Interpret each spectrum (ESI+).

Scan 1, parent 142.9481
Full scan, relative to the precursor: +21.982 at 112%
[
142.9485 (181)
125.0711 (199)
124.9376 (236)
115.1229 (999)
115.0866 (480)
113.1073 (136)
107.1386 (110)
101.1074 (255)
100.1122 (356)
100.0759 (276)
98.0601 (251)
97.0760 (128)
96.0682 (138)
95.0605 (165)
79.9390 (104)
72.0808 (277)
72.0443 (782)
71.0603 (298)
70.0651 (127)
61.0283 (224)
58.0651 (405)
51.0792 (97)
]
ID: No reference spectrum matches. No formula scored well. Precursor loses H2O to 124.9376. RT 458 s. Energy setting: 35.

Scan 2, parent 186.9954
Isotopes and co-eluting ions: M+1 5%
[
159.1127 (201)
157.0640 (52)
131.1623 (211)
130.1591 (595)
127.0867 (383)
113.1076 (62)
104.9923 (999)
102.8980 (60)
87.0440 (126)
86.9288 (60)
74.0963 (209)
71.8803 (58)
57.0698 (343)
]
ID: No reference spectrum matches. No formula scored well. RT 458 s. Energy setting: 35.

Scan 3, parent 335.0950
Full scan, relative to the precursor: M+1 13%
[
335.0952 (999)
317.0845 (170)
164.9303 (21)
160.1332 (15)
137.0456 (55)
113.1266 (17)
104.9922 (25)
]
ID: Ion C11H20NaO10+, likely [M+Na]+ of C11H20O10; structure open. A better scan would help confirm this. Confidence 0.92. RT 459 s. Energy setting: 35.
Assigned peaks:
  m/z 335.0952 C11H20NaO10+ precursor
  m/z 317.0845 C11H18NaO9+ loss of H2O
Chance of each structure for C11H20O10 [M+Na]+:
  Gaxilose, O=CC(O)C(O)C(CO)OC1OC(CO)C(O)C(O)C1O: 0.18
  2-O-b-Galactopyranosyl-xylose, OCC1OC(OC2C(O)OCC(O)C2O)C(O)C(O)C1O: 0.10
  Galactose-beta-1,4-xylose, OCC1OC(OC2COC(O)C(O)C2O)C(O)C(O)C1O: 0.09
  beta-Gal-(1->3)-Ara, OCC1OC(OC2C(O)COC(O)C2O)C(O)C(O)C1O: 0.08
  other: 0.55

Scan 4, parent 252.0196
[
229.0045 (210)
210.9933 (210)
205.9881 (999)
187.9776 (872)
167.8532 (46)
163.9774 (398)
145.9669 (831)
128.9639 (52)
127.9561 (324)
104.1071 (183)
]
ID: Reads as inorganic or metal-containing ion. Confidence 0.80. RT 460 s. Energy setting: 35.

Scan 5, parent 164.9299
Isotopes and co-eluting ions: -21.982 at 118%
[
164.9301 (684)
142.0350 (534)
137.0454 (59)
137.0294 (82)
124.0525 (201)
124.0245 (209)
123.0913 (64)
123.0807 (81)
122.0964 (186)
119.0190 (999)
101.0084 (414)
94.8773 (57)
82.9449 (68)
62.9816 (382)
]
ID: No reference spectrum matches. No formula scored well. RT 461 s. Energy setting: 35.

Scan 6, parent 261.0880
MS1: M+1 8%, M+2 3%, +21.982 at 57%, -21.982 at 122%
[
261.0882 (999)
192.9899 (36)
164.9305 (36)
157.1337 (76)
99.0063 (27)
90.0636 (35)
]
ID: Composition C8H18N2NaO4S+; not identified further. A better scan would help confirm this. RT 461 s. Energy setting: 35.

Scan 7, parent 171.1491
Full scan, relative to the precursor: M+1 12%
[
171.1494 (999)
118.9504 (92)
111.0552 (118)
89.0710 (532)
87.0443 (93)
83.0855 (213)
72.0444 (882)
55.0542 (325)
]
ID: Ion C9H19N2O+, likely [M+H]+ of C9H18N2O; structure open. Confidence 0.88. RT 461 s. Energy setting: 35.
Assigned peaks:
  m/z 171.1494 C9H19N2O+ precursor
  m/z 89.0710 C3H9N2O+ loss of C6H10
  m/z 83.0855 C6H11+ loss of C3H8N2O
  m/z 72.0444 C3H6NO+ loss of C6H13N
  m/z 55.0542 C4H7+
Chance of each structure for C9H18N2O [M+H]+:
  3-Cyclohexyl-1,1-dimethylurea, CN(C)C(=O)NC1CCCCC1: 0.14
  other: 0.86

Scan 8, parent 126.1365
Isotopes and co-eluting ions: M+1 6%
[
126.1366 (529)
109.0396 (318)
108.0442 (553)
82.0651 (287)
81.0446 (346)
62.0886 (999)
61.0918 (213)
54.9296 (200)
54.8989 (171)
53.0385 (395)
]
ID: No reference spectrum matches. No formula scored well. RT 461 s. Energy setting: 35.

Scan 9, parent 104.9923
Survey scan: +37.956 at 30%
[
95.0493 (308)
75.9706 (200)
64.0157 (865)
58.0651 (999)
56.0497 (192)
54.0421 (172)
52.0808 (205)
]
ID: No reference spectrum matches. No formula scored well. RT 462 s. Energy setting: 35.

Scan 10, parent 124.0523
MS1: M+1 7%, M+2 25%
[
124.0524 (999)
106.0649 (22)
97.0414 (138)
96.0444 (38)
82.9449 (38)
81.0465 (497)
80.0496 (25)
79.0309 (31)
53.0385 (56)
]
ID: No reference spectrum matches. No formula scored well. Precursor loses HCN to 97.0414, HNCO to 81.0465. Small ions: 96.0444 C5H6NO+, 53.0385 C4H5+. RT 462 s. Energy setting: 35.

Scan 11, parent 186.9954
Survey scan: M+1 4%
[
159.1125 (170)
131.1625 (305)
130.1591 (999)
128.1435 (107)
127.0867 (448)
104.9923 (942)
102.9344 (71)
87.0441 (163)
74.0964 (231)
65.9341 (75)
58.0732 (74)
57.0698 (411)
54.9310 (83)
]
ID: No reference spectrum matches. No formula scored well. RT 463 s. Energy setting: 35.

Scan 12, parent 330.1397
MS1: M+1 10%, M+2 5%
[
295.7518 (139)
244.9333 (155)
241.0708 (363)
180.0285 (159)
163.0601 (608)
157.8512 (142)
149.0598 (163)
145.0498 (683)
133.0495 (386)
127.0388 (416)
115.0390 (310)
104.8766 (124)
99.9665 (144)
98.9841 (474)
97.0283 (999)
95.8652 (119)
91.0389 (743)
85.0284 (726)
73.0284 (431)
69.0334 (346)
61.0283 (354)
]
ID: Tentatively Glcp-(1<->1)-Xylp, OCC1OC(OC2OCC(O)C(O)C2O)C(O)C(O)C1O or a related isomer (C11H20O10, [M+NH4]+). Likely class: Organooxygen compounds. Confidence 0.51. RT 464 s. Energy setting: 35.
Assigned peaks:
  m/z 241.0708 C11H13O6+ loss of H11NO4
  m/z 180.0285 C8H6NO4+
  m/z 163.0601 C6H11O5+
  m/z 149.0598 C9H9O2+
  m/z 145.0498 C6H9O4+
  m/z 133.0495 C5H9O4+
  m/z 127.0388 C6H7O3+
  m/z 115.0390 C5H7O3+
  m/z 97.0283 C5H5O2+
  m/z 91.0389 C3H7O3+
  m/z 85.0284 C4H5O2+
  m/z 73.0284 C3H5O2+
  m/z 69.0334 C4H5O+
  m/z 61.0283 C2H5O2+
Chance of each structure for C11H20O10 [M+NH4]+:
  Vicianose, OC1COC(OCC2OC(O)C(O)C(O)C2O)C(O)C1O: 0.14
  Glcp-(1<->1)-Xylp, OCC1OC(OC2OCC(O)C(O)C2O)C(O)C(O)C1O: 0.07
  Galactose-beta-1,4-xylose, OCC1OC(OC2COC(O)C(O)C2O)C(O)C(O)C1O: 0.07
  sambubiose, OCC1OC(O)C(OC2OCC(O)C(O)C2O)C(O)C1O: 0.04
  beta-Gal-(1->3)-Ara, OCC1OC(OC2C(O)COC(O)C2O)C(O)C(O)C1O: 0.04
  other: 0.64

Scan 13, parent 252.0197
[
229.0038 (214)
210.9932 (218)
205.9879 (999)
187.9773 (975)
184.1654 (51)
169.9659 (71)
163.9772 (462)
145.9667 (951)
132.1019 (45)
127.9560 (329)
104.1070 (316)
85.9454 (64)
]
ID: Reads as inorganic or metal-containing ion. Confidence 0.80. RT 465 s. Energy setting: 35.

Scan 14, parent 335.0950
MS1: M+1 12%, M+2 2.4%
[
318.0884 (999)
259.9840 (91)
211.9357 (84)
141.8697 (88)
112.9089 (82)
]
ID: Composition C11H20NaO10+; not identified further. Another ion of the same compound would help confirm this. Much of the strong signal is not assigned to this ion. RT 465 s. Energy setting: 35.

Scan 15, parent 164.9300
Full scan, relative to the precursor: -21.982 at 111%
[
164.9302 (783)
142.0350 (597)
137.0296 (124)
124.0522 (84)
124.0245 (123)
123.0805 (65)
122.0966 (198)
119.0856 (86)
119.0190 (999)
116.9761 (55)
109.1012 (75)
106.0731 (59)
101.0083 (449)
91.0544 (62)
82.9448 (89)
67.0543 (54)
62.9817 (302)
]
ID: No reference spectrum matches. No formula scored well. RT 466 s. Energy setting: 35.

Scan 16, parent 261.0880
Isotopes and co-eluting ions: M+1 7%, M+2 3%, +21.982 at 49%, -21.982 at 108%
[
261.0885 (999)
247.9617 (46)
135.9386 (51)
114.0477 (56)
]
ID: Composition C8H18N2NaO4S+; not identified further. Another ion of the same compound would help confirm this. RT 466 s. Energy setting: 35.

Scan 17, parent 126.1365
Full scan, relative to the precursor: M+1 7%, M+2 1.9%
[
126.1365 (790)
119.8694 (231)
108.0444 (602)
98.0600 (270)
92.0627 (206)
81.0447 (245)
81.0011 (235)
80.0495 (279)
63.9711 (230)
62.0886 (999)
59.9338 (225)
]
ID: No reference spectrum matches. No formula scored well. RT 466 s. Energy setting: 35.

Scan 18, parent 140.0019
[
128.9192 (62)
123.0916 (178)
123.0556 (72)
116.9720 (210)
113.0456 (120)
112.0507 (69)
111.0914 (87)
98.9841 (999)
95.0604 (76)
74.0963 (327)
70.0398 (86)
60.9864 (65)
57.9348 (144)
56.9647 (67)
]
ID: Reads as inorganic or metal-containing ion. A better scan would help confirm this. Confidence 0.78. The spectrum may be mixed. RT 466 s. Energy setting: 35.

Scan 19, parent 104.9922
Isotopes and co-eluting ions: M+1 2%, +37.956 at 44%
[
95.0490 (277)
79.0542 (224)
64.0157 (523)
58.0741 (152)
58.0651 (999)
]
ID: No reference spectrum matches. No formula scored well. RT 466 s. Energy setting: 35.

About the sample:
Organism or sample type: Homo sapiens
Mass spectrometer: Thermo Orbitrap Fusion Lumos Tribrid
Method: HILIC positive mode
Material: pre-infusion CD19 CAR-T cells
Clinical group: leukemia
Sample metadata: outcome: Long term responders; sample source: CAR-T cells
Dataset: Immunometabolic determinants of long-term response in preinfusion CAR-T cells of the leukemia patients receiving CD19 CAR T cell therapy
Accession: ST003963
